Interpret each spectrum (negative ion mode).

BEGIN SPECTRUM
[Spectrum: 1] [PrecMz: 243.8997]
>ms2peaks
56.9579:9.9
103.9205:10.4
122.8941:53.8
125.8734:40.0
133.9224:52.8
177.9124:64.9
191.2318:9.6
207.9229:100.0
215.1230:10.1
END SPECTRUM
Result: Reads as inorganic or metal-containing ion. (p = 0.80).

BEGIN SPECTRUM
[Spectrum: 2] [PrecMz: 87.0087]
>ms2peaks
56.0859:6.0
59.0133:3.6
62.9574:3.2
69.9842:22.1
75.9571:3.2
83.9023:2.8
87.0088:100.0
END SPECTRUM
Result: C3H3O3-; most likely C3H4O3 as [M-H]-. No structure assigned.

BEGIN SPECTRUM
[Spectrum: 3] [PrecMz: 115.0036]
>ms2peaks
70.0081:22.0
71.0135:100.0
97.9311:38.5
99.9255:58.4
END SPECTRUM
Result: C4H3O4-; most likely C4H4O4 as [M-H]-. No structure assigned.
